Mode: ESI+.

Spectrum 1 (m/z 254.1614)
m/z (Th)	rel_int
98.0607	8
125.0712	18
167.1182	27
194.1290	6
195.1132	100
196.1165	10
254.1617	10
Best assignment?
Tentatively Verpacamide A, NC(N)=NCCCC1NC(=O)C2CCCN2C1=O or a related isomer (C11H19N5O2, [M+H]+). Class: Carboxylic acids and derivatives. Estimated probability 0.68. tR 25 s.
Chance of each structure for C11H19N5O2 [M+H]+: Verpacamide A, NC(N)=NCCCC1NC(=O)C2CCCN2C1=O: 0.68; something else: 0.32

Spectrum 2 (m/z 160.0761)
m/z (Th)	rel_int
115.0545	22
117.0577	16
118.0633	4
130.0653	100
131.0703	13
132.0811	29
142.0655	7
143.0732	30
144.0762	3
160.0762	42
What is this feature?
Losses from the precursor: CO to 132.0811, CH2O to 130.0653, CH3NO to 115.0545. [M+H]+ of C10H9NO; best candidate, uncertain: quinolin-4-ylmethanol, OCc1ccnc2ccccc12. Class: Quinolines and derivatives. Estimated probability 0.60. tR 29 s.
Chance of each structure for C10H9NO [M+H]+: quinolin-4-ylmethanol, OCc1ccnc2ccccc12: 0.60; something else: 0.40

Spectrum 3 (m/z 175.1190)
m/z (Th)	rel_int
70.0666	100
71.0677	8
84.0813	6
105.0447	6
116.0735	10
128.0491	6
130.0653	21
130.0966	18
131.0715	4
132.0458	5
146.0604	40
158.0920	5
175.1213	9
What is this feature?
Losses from the precursor: CH3NO to 130.0966. Composition C6H15N4O2+; not identified further. A better scan would help confirm this. tR 21 s.

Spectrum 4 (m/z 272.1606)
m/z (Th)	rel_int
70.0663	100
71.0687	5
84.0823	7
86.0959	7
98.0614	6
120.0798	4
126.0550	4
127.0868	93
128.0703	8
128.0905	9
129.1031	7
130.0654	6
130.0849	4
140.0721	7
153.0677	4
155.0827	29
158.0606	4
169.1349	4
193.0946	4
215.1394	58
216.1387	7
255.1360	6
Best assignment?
Tentatively Gly-Pro-Val, CC(C)C(NC(=O)C1CCCN1C(=O)CN)C(=O)O or a related isomer (C12H21N3O4, [M+H]+). Class: Polypeptides. Estimated probability 0.65. tR 35 s.
Chance of each structure for C12H21N3O4 [M+H]+: Gly-Pro-Val, CC(C)C(NC(=O)C1CCCN1C(=O)CN)C(=O)O: 0.65; something else: 0.35

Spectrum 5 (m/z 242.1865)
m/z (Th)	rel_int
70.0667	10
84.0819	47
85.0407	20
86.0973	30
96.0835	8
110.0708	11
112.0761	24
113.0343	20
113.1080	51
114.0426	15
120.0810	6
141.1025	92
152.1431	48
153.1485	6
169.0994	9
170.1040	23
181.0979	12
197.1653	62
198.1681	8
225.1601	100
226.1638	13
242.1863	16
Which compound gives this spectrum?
Losses from the precursor: NH3 to 225.1601, CH3NO to 197.1653. C12H24N3O2+; most likely C12H23N3O2 as [M+H]+. No structure assigned. Class: Carboxylic acids and derivatives. Estimated probability 0.85. tR 46 s.
Chance of each structure for C12H23N3O2 [M+H]+: 3-(4-aminobutyl)-6-(2-methylpropyl)piperazine-2,5-dione, CC(C)CC1NC(=O)C(CCCCN)NC1=O: 0.27; 3-(4-aminobutyl)-6-[(2S)-butan-2-yl]piperazine-2,5-dione, CCC(C)C1NC(=O)C(CCCCN)NC1=O (in silico): 0.08; something else: 0.65

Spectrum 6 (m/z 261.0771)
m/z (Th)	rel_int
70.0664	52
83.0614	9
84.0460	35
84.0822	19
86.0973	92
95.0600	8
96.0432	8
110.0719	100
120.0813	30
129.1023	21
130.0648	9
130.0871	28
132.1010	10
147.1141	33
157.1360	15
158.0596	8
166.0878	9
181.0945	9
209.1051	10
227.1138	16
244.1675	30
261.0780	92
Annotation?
Small ions: 130.0871 C6H12NO2+, 110.0719 C5H8N3+. Possible markers: 110.0719 (histidine immonium). No confident formula. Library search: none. tR 37 s.

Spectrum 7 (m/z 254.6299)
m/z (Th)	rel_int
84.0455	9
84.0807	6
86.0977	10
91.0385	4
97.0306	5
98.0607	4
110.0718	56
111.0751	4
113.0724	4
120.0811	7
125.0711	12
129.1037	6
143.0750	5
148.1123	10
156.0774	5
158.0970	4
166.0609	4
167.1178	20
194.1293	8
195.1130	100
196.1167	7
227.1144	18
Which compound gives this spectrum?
No confident formula. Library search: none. tR 55 s.

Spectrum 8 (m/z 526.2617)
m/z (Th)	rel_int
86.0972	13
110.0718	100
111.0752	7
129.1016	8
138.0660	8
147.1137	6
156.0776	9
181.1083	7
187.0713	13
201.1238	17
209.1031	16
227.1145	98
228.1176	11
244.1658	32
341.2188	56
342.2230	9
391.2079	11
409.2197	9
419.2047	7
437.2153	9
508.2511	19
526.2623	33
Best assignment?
Losses from the precursor: H2O to 508.2511. Tentatively CC(C)CC(NC(=O)CNC(=O)C(N)CCC(=O)O)C(=O)NC(Cc1cnc[nH]1)C(=O)NC(C)C(=O)O or a related isomer (C22H35N7O8, [M+H]+). Class: Polypeptides. Estimated probability 0.52. tR 46 s.
Chance of each structure for C22H35N7O8 [M+H]+: CC(C)CC(NC(=O)CNC(=O)C(N)CCC(=O)O)C(=O)NC(Cc1cnc[nH]1)C(=O)NC(C)C(=O)O: 0.24; CCC(C)C(NC(=O)CNC(=O)C(N)CCC(=O)O)C(=O)NC(Cc1cnc[nH]1)C(=O)NC(C)C(=O)O (in silico): 0.03; something else: 0.73

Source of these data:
Source: Escherichia coli
MS platform: impact HD
Study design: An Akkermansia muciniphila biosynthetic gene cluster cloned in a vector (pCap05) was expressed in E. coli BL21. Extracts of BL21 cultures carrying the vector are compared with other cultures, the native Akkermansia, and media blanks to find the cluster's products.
Run details: extract: methanol-water (4:1)
Project: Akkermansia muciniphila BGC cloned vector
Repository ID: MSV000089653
